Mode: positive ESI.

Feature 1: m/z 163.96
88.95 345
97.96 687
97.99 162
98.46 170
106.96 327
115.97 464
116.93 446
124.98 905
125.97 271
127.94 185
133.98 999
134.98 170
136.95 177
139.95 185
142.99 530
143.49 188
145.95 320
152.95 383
Likely inorganic or metal-containing ion. This scan alone may not settle the call. RT = 93 s

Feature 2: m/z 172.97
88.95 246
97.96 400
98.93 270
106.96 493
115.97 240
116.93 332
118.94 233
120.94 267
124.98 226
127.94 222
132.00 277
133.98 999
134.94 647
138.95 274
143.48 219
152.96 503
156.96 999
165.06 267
Likely inorganic or metal-containing ion. This scan alone may not settle the call. RT = 94 s

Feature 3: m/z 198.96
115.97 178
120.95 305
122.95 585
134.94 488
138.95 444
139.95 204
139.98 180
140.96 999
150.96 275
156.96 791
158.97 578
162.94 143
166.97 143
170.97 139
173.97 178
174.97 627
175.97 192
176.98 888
Likely inorganic or metal-containing ion. This scan alone may not settle the call. RT = 96 s

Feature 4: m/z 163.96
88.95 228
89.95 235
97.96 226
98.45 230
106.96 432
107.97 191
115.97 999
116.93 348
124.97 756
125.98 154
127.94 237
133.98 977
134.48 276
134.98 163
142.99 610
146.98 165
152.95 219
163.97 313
Likely inorganic or metal-containing ion. This scan alone may not settle the call. RT = 97 s

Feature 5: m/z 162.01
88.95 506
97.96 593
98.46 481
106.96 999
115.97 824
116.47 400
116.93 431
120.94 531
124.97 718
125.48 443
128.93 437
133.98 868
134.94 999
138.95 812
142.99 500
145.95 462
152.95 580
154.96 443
Likely inorganic or metal-containing ion. This scan alone may not settle the call. RT = 98 s

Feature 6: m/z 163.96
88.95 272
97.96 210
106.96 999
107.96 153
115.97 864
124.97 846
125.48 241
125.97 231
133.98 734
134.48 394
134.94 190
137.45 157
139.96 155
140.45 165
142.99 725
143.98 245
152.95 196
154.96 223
Likely inorganic or metal-containing ion. This scan alone may not settle the call. RT = 98 s

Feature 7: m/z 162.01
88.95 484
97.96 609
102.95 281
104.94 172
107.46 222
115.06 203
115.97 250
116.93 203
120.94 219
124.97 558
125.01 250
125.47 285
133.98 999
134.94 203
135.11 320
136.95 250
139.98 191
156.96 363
Likely inorganic or metal-containing ion. This scan alone may not settle the call. RT = 99 s

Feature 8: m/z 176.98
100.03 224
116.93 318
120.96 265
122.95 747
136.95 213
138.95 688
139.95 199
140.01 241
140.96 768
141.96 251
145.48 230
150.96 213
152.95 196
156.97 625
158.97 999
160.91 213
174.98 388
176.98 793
Likely inorganic or metal-containing ion. This scan alone may not settle the call. RT = 103 s

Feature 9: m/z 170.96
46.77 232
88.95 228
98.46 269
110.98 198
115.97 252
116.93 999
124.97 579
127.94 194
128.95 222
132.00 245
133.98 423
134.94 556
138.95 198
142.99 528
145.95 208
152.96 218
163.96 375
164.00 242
Likely inorganic or metal-containing ion. This scan alone may not settle the call. RT = 104 s

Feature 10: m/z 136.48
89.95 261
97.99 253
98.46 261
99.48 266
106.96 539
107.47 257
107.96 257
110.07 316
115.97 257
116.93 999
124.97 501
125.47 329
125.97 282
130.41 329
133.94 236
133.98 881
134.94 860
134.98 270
Likely inorganic or metal-containing ion. This scan alone may not settle the call. RT = 115 s

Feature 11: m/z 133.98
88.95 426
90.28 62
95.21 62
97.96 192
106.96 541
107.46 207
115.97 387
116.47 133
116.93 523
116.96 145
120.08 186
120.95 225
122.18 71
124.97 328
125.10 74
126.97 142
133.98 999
Likely inorganic or metal-containing ion. This scan alone may not settle the call. RT = 128 s

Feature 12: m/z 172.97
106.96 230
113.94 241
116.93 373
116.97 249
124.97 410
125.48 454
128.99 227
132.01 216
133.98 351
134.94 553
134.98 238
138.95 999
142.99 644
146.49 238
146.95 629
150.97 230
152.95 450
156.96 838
Likely inorganic or metal-containing ion. This scan alone may not settle the call. RT = 128 s

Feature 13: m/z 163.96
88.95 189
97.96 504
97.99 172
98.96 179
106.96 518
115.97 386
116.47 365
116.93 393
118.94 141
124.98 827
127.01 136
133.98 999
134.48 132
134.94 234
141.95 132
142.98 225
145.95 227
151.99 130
Likely inorganic or metal-containing ion. This scan alone may not settle the call. RT = 130 s

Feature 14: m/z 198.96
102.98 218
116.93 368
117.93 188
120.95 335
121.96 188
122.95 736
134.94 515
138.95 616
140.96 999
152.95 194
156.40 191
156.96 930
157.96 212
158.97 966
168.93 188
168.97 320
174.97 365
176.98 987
Likely inorganic or metal-containing ion. This scan alone may not settle the call. RT = 130 s

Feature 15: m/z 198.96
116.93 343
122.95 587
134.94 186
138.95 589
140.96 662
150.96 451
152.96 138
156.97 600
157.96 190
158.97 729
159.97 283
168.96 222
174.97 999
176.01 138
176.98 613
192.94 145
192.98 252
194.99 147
Likely inorganic or metal-containing ion. This scan alone may not settle the call. RT = 131 s

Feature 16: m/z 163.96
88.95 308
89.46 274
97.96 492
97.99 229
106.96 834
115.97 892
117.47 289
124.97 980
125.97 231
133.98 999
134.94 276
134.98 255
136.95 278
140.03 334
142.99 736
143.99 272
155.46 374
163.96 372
Likely inorganic or metal-containing ion. This scan alone may not settle the call. RT = 132 s

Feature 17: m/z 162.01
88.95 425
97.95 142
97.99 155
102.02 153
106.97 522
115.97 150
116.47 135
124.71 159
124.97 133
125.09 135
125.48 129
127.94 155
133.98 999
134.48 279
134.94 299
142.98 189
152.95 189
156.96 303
Likely inorganic or metal-containing ion. This scan alone may not settle the call. RT = 135 s

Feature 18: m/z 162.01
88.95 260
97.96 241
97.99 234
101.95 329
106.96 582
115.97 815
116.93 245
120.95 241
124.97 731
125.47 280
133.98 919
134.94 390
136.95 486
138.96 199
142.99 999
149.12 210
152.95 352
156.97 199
Likely inorganic or metal-containing ion. This scan alone may not settle the call. RT = 136 s

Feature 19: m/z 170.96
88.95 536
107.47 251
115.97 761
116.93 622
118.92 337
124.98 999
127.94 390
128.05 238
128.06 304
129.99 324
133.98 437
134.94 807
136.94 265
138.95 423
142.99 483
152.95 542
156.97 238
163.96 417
Likely inorganic or metal-containing ion. This scan alone may not settle the call. RT = 136 s

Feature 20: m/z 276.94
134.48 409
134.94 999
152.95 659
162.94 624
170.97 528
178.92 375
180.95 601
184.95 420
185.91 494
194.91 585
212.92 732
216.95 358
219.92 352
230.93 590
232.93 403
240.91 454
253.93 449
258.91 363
Best ion formula, uncertain: C6H7NaO5PS2+. This scan alone may not settle the call. RT = 137 s

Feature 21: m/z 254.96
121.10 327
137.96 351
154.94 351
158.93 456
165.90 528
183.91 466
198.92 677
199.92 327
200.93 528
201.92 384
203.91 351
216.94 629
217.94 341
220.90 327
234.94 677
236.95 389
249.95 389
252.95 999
Best ion formula, uncertain: C6H8O5PS2+. Another ion of the same compound would help confirm this. RT = 138 s

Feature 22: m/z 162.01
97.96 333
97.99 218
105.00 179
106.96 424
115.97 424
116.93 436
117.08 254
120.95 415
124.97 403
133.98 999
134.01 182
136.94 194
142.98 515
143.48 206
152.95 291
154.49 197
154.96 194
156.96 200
Likely inorganic or metal-containing ion. This scan alone may not settle the call. RT = 139 s

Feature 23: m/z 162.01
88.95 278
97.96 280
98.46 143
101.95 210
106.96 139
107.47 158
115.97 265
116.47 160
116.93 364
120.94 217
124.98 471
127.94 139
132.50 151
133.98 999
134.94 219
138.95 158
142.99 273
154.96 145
Likely inorganic or metal-containing ion. This scan alone may not settle the call. RT = 142 s

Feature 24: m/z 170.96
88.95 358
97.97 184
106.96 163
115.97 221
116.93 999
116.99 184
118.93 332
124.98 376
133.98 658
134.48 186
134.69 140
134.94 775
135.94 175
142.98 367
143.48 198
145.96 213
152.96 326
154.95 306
Likely inorganic or metal-containing ion. This scan alone may not settle the call. RT = 142 s

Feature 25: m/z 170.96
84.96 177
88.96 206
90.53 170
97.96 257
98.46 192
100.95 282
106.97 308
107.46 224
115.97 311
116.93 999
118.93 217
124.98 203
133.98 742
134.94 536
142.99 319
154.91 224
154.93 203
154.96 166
Likely inorganic or metal-containing ion. This scan alone may not settle the call. RT = 143 s

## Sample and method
Organism: Homo sapiens
Instrument: maXis
Preparation in this study: Mucus samples analysed by UPLC-MS/MS on a maXis QTOF instrument.
Material: sinus mucus
Data set: CF sinusitis samples
